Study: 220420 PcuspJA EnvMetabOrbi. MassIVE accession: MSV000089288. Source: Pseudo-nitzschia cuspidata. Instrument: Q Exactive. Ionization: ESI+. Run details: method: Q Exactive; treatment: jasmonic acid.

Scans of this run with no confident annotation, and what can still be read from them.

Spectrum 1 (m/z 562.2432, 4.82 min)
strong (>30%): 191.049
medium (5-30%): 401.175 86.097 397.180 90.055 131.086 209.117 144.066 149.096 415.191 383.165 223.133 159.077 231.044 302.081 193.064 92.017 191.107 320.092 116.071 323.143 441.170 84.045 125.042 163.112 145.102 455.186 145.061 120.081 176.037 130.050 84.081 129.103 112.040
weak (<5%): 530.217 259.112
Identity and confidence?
Small ions: 163.112 C11H15O+, 159.077 C6H11N2O3+, 149.096 C10H13O+, 145.102 C11H13+, 145.061 C5H9N2O3+, 144.066 C6H10NO3+, 131.086 C10H11+, 130.050 C5H8NO3+, 129.103 C6H13N2O+, 120.081 C8H10N+, 116.071 C5H10NO2+, 112.040 C5H6NO2+, 90.055 C3H8NO2+, 86.097 C5H12N+, 84.081 C5H10N+, 84.045 C4H6NO+. Possible markers: 86.097 (leucine or isoleucine immonium). Formula candidates: C24H40N3O10S+ (100% of fragment height). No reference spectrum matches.

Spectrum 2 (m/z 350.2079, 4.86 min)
strong (>30%): 159.092 [C10H11N2+] 86.097 [C5H12N+] 170.060 [C11H8NO+] 180.102 [C10H14NO2+] 120.081 [C8H10N+] 333.128 209.118 [C12H17O3+] 132.081 [C9H10N+]
medium (5-30%): 237.122 169.087 [C9H13O3+] 251.091 [C11H13N3O4+•] 177.103 [C10H13N2O+] 109.065 [C7H9O+] 144.081 [C10H10N+] 195.102 [C11H15O3+] 191.107 [C12H15O2+] 283.082 163.076 [C10H11O2+] 121.065 [C8H9O+] 123.081 97.065 [C6H9O+] 153.055 [C8H9O3+] 99.044 [C5H7O2+] 105.070 [C8H9+] 209.081 [C11H13O4+] 283.117 115.075 [C6H11O2+] 255.086 111.044 [C6H7O2+] 223.097 [C12H15O4+] 149.097 [C10H13O+] 137.060 [C8H9O2+] 93.070 [C7H9+] 129.055 [C6H9O3+] 205.085 [C10H11N3O2+•] 151.076 [C9H11O2+]
Which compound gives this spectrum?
Ion C18H28N3O4+, likely [M+H]+ of C18H27N3O4; structure open. A better scan would help confirm this. Estimated probability 0.87.

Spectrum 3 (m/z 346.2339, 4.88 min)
strong (>30%): 173.129 [C8H17N2O2+] 86.097 [C5H12N+] 146.118 [C7H16NO2+]
medium (5-30%): 346.239 201.124 [C9H17N2O3+] 97.065 [C6H9O+] 131.086 [C10H11+] 328.141 223.134 [C13H19O3+] 145.102 [C11H13+] 233.117 149.096 [C10H13O+] 99.044 [C5H7O2+] 251.092 115.076 [C6H11O2+] 293.139 311.149 279.123 311.113 251.128 265.108 219.066 297.133 139.075 [C8H11O2+] 297.098 163.112 [C11H15O+] 87.055 [C3H7N2O+] 191.107 123.081 191.070 205.086 135.081 [C9H11O+] 169.087 [C9H13O3+] 177.091 [C11H13O2+] 247.096 279.087
Best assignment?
Ion C16H32N3O5+, likely [M+H]+ of C16H31N3O5; structure open. A better scan would help confirm this. Estimated probability 0.92.

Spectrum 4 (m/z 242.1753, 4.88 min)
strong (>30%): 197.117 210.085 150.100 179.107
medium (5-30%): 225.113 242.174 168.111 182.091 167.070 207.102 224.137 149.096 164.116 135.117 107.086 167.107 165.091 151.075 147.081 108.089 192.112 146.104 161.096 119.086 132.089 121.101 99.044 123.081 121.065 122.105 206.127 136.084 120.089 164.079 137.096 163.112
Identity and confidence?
Ion formula probably C13H24NO3+. Much of the strong signal is not assigned to this ion.

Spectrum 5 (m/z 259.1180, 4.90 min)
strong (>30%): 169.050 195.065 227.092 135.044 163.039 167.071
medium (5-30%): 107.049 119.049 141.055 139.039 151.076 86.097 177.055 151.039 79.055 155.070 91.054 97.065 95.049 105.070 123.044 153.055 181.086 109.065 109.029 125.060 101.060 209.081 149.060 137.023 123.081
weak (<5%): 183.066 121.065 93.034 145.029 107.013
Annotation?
Neutral losses: CH4O to 227.092. Small ions: 169.050 C8H9O4+, 167.071 C9H11O3+, 155.070 C8H11O3+, 153.055 C8H9O3+, 151.076 C9H11O2+, 141.055 C7H9O3+, 139.039 C7H7O3+, 125.060 C7H9O2+, 123.044 C7H7O2+, 109.065 C7H9O+, 109.029 C6H5O2+, 107.049 C7H7O+, 105.070 C8H9+, 101.060 C5H9O2+, 97.065 C6H9O+, 95.049 C6H7O+, 91.054 C7H7+, 86.097 C5H12N+, 79.055 C6H7+. No formula scored well. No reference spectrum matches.

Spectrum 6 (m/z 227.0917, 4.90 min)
strong (>30%): 135.044 [C8H7O2+ (loss of C3H8O3)] 169.050 [C8H9O4+ (loss of C3H6O)] 167.107 167.071 [C9H11O3+ (loss of C2H4O2)] 149.096 [C10H13O+ (loss of CH2O4)] 195.065 [C10H11O4+ (loss of CH4O)] 123.081 107.049 [C7H7O+] 163.039 [C9H7O3+ (loss of C2H8O2)] 121.101 169.086 [C9H13O3+ (loss of C2H2O2)]
medium (5-30%): 129.055 [C6H9O3+ (loss of C5H6O2)] 79.055 [C6H7+] 109.065 [C7H9O+] 209.118 107.086 [C8H11+] 191.107 131.086 [C10H11+ (loss of CH4O5)] 135.080 [C9H11O+ (loss of C2H4O4)] 141.055 [C7H9O3+ (loss of C4H6O2)] 95.049 [C6H7O+] 163.112 123.044 [C7H7O2+] 153.055 [C8H9O3+ (loss of C3H6O2)] 149.060 [C9H9O2+ (loss of C2H6O3)] 145.101 93.070 [C7H9+] 105.070 [C8H9+] 227.092 [C11H15O5+ precursor] 113.060 [C6H9O2+] 119.049 [C8H7O+] 121.065 [C8H9O+] 91.054 [C7H7+] 125.060 [C7H9O2+] 139.039 [C7H7O3+ (loss of C4H8O2)] 109.029 [C6H5O2+]
Annotation?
Ion C11H15O5+, likely [M+H]+ of C11H14O5; structure open. Estimated probability 0.71.
Possible structures for C11H14O5 [M+H]+ (probability): Sarracenin, COC(=O)C1=COC2OC3CC1C2C(C)O3 0.13 | COC(=O)C1=COC(C)C2COC(=O)CC12 0.05 | COc1cc(=O)oc2c1C(OC)OC(C)C2 (in silico) 0.05 | COC(=O)C1=COC(OC)C2CC(=O)CC12 0.04 | other 0.73

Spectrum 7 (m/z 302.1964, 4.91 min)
strong (>30%): 175.076 207.102 [C12H15O3+ (loss of C3H13NO2)] 189.091 [C12H13O2+] 267.123 235.097 123.081 209.117 [C12H17O3+ (loss of C3H11NO2)] 147.081 [C10H11O+] 253.107 225.112 [C12H17O4+ (loss of C3H11NO)] 109.065 [C7H9O+] 221.117 [C13H17O3+ (loss of C2H11NO2)] 239.128 [C13H19O4+ (loss of C2H9NO)] 217.087 185.060 113.060 [C6H9O2+] 169.087 [C9H13O3+] 165.091 [C10H13O2+] 133.065 [C9H9O+] 193.086
medium (5-30%): 97.065 [C6H9O+] 249.149 [C15H21O3+ (loss of 2 H2O + NH3)] 161.059 [C10H9O2+] 101.060 [C5H9O2+] 221.083 179.107 139.076 [C8H11O2+] 119.086 [C9H11+] 127.076 [C7H11O2+] 203.071 267.158 [C15H23O4+ (loss of H2O + NH3)] 161.096 [C11H13O+] 191.107 [C12H15O2+] 270.098 115.076 [C6H11O2+] 249.113
Annotation?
Ion C15H28NO5+, likely [M+NH4]+ of C15H24O5; structure open. Estimated probability 0.75.

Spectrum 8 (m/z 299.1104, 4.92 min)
strong (>30%): 299.111 [C12H20NaO7+ precursor] 213.074 [C8H14NaO5+ (loss of C4H6O2)]
medium (5-30%): 115.076 [C6H11O2+] 195.064 97.065 [C6H9O+] 123.081 267.086 151.076 [C9H11O2+] 111.044 [C6H7O2+] 137.060 [C8H9O2+] 193.086 [C11H13O3+] 179.071 [C10H11O3+] 267.160 221.081 [C12H13O4+ (loss of H7NaO3)] 163.112 [C11H15O+] 109.065 [C7H9O+] 222.120 207.065 [C11H11O4+ (loss of CH9NaO3)] 221.118 189.055 [C11H9O3+] 161.060 [C10H9O2+] 161.096 [C11H13O+] 203.107 93.070 [C7H9+] 147.081 [C10H11O+] 249.113 175.112 189.091 231.101 121.101 133.065 [C9H9O+] 167.070 [C9H11O3+] 163.076 [C10H11O2+] 165.091 [C10H13O2+] 235.134 125.060 [C7H9O2+]
What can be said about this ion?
Ion formula probably C12H20NaO7+. Another ion of the same compound would help confirm this. Estimated probability 0.79.

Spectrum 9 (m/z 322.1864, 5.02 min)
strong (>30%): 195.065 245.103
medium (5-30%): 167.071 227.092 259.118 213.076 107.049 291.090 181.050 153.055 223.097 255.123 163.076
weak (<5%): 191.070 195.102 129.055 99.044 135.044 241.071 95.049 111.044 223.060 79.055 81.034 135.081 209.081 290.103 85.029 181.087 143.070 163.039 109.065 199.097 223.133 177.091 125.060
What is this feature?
Small ions: 107.049 C7H7O+. No formula scored well. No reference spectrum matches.

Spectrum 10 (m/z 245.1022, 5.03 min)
strong (>30%): 177.091 149.096 [C10H13O+ (loss of CH4O5)] 117.055 [C5H9O3+] 195.065 [C10H11O4+ (loss of CH6O2)] 107.049 [C7H7O+] 167.071 [C9H11O3+ (loss of C2H6O3)]
medium (5-30%): 121.101 153.055 [C8H9O3+ (loss of C3H8O3)] 181.050 [C9H9O4+ (loss of C2H8O2)] 209.118 167.107 [C10H15O2+ (loss of CH2O4)] 113.060 [C6H9O2+] 135.044 [C8H7O2+] 85.029 [C4H5O2+] 131.086 [C10H11+] 79.055 [C6H7+] 107.086 [C8H11+] 213.076 [C10H13O5+ (loss of CH4O)] 191.107 121.029 [C7H5O2+] 93.070 [C7H9+] 125.060 [C7H9O2+] 135.081 [C9H11O+] 195.102
weak (<5%): 139.076 [C8H11O2+] 109.065 [C7H9O+] 181.123 97.065 [C6H9O+] 121.065 [C8H9O+] 95.086 75.044 123.081 151.112 227.128 155.107 95.049
Identity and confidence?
Ion C11H17O6+, likely [M+H]+ of C11H16O6; structure open. Estimated probability 0.86.

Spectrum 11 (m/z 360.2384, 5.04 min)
strong (>30%): 146.073 [C10H10O+•] 169.086 [C9H13O3+] 226.989 109.065 [C7H9O+]
medium (5-30%): 147.080 [C10H11O+] 113.060 [C6H9O2+] 265.107 311.112 293.102 279.123 325.128 307.118 297.171 [C16H25O5+ (loss of C2H9NO)] 123.080 247.097 301.026 139.076 [C8H11O2+] 233.081 207.102 315.181 [C16H27O6+ (loss of C2H7N)] 173.096 [C12H13O+] 279.159 [C16H23O4+ (loss of C2H11NO2)] 201.092 219.102 209.081 81.034 [C5H5O+] 97.065 [C6H9O+] 101.060 [C5H9O2+] 261.112 115.076 [C6H11O2+] 99.044 [C5H7O2+] 159.080 [C11H11O+] 95.049 [C6H7O+] 177.091 [C11H13O2+] 293.139 151.076 [C9H11O2+]
Which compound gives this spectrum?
Ion C18H34NO6+, likely [M+NH4]+ of C18H30O6; structure open. A better scan would help confirm this. Estimated probability 0.88.

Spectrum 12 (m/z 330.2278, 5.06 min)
strong (>30%): 81.070 [C6H9+] 162.076 [C6H12NO4+] 137.133 [C10H17+] 95.086 [C7H11+]
medium (5-30%): 169.086 [C9H13O3+] 116.071 [C5H10NO2+] 130.050 [C5H8NO3+] 295.154 298.201 [C16H28NO4+ (loss of CH4O)] 109.065 [C7H9O+] 295.118 277.144 111.045 [C6H7O2+] 235.097 99.044 [C5H7O2+] 123.081 249.113 267.126 203.071 281.102 263.092 97.065 [C6H9O+] 84.044 [C4H6NO+] 221.081 249.148 [C15H21O3+ (loss of C2H11NO2)] 217.086 313.128 313.165 79.054 [C6H7+]
weak (<5%): 86.097 [C5H12N+] 193.086 121.101 151.076 [C9H11O2+] 191.107 189.092 259.134
What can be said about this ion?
Ion C17H32NO5+, likely [M+H]+ of C17H31NO5; structure open. Estimated probability 0.70.

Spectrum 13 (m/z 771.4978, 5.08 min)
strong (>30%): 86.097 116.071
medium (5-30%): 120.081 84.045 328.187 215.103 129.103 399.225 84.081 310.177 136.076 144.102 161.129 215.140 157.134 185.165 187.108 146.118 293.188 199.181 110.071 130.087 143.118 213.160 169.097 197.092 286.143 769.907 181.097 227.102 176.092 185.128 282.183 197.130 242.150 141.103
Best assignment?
Small ions: 169.097 C8H13N2O2+, 161.129 C7H17N2O2+, 157.134 C8H17N2O+, 146.118 C7H16NO2+, 144.102 C7H14NO2+, 143.118 C7H15N2O+, 136.076 C8H10NO+, 129.103 C6H13N2O+, 120.081 C8H10N+, 116.071 C5H10NO2+, 110.071 C5H8N3+, 86.097 C5H12N+, 84.081 C5H10N+, 84.045 C4H6NO+. Possible markers: 120.081 (phenylalanine immonium), 86.097 (leucine or isoleucine immonium), 84.081 (lysine or pipecolate immonium). No formula scored well. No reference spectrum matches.

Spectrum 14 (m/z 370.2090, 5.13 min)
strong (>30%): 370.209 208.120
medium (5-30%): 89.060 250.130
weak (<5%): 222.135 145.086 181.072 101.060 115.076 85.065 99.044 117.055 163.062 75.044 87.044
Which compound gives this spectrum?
Small ions: 89.060 C4H9O2+. No formula scored well. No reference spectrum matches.

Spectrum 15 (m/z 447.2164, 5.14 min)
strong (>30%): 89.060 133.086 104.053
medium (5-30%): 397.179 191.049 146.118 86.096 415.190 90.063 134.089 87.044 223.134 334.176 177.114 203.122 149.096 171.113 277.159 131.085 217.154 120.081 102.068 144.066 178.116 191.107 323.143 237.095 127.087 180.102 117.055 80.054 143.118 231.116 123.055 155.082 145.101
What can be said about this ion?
Neutral losses: CH4O to 415.190. Small ions: 171.113 C8H15N2O2+, 155.082 C7H11N2O2+, 149.096 C10H13O+, 146.118 C7H16NO2+, 145.101 C11H13+, 144.066 C6H10NO3+, 143.118 C7H15N2O+, 131.085 C10H11+, 127.087 C6H11N2O+, 123.055 C6H7N2O+, 120.081 C8H10N+, 117.055 C5H9O3+, 89.060 C4H9O2+, 87.044 C4H7O2+, 86.096 C5H12N+. Possible markers: 89.060 (polyethylene glycol unit), 86.096 (leucine or isoleucine immonium). No formula scored well. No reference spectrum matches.

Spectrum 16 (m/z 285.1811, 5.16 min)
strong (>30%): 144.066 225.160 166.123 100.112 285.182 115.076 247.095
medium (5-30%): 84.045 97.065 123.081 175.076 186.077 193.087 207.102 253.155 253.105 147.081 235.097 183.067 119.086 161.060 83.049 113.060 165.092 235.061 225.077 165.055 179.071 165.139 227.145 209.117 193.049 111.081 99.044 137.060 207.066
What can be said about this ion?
Neutral losses: CH4O to 253.155, C2H4O2 to 225.160. Small ions: 166.123 C10H16NO+, 165.139 C10H17N2+, 165.092 C10H13O2+, 144.066 C6H10NO3+, 137.060 C8H9O2+, 119.086 C9H11+, 115.076 C6H11O2+, 113.060 C6H9O2+, 111.081 C7H11O+, 100.112 C6H14N+, 99.044 C5H7O2+, 97.065 C6H9O+, 84.045 C4H6NO+, 83.049 C5H7O+. Possible markers: 84.045 (glutamate or glutamine fragment). Formula candidates: C14H25N2O4+ (76% of fragment height). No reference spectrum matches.
